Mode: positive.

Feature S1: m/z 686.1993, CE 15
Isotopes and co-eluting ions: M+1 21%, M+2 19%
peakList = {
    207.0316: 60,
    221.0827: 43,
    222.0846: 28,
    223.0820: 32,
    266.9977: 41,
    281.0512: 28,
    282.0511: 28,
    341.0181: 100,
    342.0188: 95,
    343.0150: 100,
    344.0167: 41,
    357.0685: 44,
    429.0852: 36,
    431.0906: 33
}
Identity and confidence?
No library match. Formula: undetermined. tR 21.0 min.

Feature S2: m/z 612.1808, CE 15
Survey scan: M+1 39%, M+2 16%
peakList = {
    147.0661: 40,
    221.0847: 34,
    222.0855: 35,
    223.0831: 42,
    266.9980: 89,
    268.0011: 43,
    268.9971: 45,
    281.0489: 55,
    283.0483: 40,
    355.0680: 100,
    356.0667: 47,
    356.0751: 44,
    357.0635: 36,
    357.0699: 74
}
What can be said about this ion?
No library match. Formula: undetermined. tR 17.0 min.

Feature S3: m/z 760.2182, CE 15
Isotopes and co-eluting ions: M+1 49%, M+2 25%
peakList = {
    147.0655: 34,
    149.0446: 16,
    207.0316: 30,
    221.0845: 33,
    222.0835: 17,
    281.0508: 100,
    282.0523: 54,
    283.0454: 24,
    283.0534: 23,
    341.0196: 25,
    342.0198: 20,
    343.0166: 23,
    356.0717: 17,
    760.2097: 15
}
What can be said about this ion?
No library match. Formula: undetermined. Low-mass fragments fit 149.0446 C5H9O5+, 147.0655 C6H11O4+. tR 22.1 min.

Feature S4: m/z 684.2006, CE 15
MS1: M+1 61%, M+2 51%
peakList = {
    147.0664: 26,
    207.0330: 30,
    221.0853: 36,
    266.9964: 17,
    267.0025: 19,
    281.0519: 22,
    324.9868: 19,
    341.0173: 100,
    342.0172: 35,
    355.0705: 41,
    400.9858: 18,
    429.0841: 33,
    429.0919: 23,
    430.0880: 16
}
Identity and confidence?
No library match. Formula: undetermined. Low-mass fragments fit 147.0664 C7H7N4+. tR 22.5 min.

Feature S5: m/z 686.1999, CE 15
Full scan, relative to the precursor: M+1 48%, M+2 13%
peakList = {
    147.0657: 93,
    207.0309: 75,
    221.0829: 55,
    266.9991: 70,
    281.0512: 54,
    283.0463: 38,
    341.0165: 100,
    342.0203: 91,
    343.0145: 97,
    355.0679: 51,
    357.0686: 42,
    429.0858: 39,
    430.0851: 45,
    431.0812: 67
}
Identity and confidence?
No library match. Formula: undetermined. Low-mass fragments fit 147.0657 C6H11O4+. tR 21.4 min.

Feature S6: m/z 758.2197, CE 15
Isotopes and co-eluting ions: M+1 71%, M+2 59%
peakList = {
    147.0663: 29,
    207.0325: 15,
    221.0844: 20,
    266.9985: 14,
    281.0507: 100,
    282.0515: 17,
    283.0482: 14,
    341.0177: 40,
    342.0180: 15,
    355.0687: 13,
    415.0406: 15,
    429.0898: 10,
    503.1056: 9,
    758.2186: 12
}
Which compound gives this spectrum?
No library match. Formula: undetermined. Low-mass fragments fit 147.0663 C7H7N4+. tR 22.0 min.

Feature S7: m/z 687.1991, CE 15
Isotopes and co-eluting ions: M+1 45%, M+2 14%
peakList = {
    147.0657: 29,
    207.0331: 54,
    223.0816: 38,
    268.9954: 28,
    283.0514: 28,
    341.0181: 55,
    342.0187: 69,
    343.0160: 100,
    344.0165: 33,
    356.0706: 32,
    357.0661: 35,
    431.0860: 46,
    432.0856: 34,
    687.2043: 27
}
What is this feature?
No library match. Formula: undetermined. Low-mass fragments fit 147.0657 C6H11O4+. tR 18.0 min.

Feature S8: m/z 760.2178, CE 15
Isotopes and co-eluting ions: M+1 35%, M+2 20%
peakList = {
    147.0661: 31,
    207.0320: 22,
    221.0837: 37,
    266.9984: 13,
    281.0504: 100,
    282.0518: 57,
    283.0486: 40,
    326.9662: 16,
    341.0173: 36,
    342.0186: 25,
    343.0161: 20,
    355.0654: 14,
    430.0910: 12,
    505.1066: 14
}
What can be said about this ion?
Likely siloxane background ion. tR 18.9 min.

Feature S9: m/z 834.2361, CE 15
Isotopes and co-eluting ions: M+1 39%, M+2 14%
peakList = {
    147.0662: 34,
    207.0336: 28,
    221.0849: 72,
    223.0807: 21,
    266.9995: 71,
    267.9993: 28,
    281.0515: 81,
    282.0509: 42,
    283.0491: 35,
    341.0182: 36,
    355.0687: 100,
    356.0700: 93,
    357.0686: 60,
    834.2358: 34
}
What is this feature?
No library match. Formula: undetermined. Low-mass fragments fit 147.0662 C7H7N4+. tR 18.2 min.

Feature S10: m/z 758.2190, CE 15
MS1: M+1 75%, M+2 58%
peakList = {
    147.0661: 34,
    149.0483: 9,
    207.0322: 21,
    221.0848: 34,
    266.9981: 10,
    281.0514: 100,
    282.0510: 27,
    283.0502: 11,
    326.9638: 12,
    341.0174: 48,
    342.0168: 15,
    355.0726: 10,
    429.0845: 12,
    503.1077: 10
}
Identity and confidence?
Likely siloxane background ion. tR 20.9 min.

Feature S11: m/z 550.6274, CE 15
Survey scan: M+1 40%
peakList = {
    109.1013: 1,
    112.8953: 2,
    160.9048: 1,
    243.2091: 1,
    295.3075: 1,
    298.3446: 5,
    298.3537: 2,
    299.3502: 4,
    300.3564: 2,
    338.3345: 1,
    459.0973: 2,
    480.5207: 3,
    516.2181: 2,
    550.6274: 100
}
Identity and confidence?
Tentative composition C38H80N+. tR 22.4 min.

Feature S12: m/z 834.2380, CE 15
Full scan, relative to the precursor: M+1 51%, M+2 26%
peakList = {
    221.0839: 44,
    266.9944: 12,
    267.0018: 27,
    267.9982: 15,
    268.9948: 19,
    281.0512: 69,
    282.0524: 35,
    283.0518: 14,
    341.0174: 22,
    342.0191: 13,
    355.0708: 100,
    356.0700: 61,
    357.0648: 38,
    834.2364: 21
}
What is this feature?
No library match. Formula: undetermined. tR 19.9 min.

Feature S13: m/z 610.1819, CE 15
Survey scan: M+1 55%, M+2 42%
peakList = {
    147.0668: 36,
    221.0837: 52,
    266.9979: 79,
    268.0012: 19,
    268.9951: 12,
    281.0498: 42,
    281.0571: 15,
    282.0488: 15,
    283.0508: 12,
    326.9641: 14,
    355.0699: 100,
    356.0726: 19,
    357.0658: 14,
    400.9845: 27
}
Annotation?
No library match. Formula: undetermined. Low-mass fragments fit 147.0668 C7H7N4+. tR 22.3 min.

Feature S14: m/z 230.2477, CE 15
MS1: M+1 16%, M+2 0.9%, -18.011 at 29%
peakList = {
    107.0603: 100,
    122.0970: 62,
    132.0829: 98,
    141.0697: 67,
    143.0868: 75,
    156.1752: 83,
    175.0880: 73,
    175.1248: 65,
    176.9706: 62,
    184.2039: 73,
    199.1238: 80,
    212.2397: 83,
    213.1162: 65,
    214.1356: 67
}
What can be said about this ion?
Tentative composition C14H32NO+. This scan alone may not settle the call. Much of the strong signal is not assigned to this ion. tR 21.0 min.

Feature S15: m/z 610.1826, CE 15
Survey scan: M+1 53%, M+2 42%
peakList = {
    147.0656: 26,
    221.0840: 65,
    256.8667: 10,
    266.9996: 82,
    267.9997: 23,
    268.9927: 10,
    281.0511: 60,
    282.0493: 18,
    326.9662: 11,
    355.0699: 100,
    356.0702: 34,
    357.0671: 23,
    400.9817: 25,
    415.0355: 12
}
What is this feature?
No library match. Formula: undetermined. Low-mass fragments fit 147.0656 C6H11O4+. tR 21.5 min.

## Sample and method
Mass spectrometer: Waters SYNAPT G2-S
